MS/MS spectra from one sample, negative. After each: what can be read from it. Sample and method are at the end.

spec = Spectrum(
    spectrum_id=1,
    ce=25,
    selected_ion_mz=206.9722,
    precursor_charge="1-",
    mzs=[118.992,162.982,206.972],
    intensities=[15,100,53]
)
Reads as inorganic or metal-containing ion. A better scan would help confirm this. Observed at 10 s.

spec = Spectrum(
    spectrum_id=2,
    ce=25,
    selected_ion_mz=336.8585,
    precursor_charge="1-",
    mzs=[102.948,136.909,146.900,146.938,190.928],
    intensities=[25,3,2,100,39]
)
Reads as inorganic or metal-containing ion. Observed at 10 s.

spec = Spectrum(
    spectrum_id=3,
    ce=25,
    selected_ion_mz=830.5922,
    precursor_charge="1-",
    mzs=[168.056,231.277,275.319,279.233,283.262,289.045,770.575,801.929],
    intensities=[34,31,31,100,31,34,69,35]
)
Probably PC 36:2, C44H84NO8P, as [M+HCOO]-. Observed at 7 s.

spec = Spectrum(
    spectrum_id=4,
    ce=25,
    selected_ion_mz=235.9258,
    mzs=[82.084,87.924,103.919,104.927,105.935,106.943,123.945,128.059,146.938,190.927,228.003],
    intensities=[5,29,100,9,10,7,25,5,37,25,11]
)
Reads as inorganic or metal-containing ion. Observed at 10 s.

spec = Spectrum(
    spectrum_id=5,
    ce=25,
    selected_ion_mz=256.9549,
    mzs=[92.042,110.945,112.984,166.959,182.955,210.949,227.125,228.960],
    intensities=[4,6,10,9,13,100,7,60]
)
Reads as inorganic or metal-containing ion. The spectrum may be mixed. Observed at 9 s.

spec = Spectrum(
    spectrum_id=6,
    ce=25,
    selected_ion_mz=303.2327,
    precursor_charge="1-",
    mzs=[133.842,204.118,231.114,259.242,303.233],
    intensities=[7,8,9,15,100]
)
Tentative composition C20H31O2-. Observed at 8 s.

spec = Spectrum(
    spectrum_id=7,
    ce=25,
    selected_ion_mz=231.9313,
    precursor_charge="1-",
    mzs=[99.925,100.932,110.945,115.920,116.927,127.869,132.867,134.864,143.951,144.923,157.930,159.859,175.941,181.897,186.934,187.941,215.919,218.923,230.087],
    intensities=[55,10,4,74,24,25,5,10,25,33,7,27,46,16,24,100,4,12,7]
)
Reads as inorganic or metal-containing ion. Observed at 11 s.

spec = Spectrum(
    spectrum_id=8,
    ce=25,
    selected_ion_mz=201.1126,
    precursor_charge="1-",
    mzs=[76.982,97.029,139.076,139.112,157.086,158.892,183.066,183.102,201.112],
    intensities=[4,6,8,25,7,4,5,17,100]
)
Main product ions: 183.102 C10H15O3-, 157.086 C8H13O3-, 139.112 C9H15O-, 139.076 C8H11O2-. Tentative composition C10H17O4-. Observed at 11 s.

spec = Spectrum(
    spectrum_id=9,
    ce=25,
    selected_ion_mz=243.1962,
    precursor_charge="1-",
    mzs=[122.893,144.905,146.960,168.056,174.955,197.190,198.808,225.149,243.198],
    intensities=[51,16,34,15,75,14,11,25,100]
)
Not annotated. The spectrum may be mixed. Observed at 7 s.

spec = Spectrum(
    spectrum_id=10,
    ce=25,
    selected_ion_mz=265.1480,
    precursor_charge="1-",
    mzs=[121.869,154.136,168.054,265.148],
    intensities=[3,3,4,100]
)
Reads as inorganic or metal-containing ion. A better scan would help confirm this. Observed at 11 s.

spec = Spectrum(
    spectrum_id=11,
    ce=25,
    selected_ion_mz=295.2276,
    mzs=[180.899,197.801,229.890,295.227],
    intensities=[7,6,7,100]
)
Tentative composition C18H31O3-. A better scan would help confirm this. Observed at 12 s.

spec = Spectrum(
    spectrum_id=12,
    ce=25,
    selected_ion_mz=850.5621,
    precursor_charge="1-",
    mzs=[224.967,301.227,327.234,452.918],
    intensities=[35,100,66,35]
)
Ion formula C47H81NO10P-; adduct and structure open. A better scan would help confirm this. Observed at 6 s.

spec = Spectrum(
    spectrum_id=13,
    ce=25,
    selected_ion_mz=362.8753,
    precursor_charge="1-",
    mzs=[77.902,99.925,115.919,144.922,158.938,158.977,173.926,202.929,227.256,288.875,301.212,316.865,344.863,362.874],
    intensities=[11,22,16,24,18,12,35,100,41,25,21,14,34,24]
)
Reads as inorganic or metal-containing ion. Observed at 11 s.

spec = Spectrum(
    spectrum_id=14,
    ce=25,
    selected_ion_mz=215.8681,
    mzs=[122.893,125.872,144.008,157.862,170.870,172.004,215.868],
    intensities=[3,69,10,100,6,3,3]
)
Reads as inorganic or metal-containing ion. The spectrum may be mixed. Observed at 8 s.

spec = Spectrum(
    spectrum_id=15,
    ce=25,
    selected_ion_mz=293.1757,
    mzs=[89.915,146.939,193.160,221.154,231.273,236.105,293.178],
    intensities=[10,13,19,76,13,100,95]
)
Tentative formulas, best first: C17H25O4- (56% of fragment height). Assuming C17H25O4-: assigned ions: 221.154 C14H21O2-, 193.160 C13H21O-. Observed at 9 s.

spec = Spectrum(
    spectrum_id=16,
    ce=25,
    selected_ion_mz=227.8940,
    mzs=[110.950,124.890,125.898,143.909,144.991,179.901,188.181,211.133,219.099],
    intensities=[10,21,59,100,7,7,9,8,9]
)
Reads as inorganic or metal-containing ion. Observed at 8 s.

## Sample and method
Sample origin: Mus musculus
MS platform: Thermo Q Exactive Plus Orbitrap
Preparation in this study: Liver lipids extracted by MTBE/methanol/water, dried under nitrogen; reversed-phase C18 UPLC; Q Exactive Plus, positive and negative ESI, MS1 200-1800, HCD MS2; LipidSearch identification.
Material: liver
Method: negative mode, reversed phase C18
Genotype: wild type
Treatment: 24 h fasting, no NAC
Run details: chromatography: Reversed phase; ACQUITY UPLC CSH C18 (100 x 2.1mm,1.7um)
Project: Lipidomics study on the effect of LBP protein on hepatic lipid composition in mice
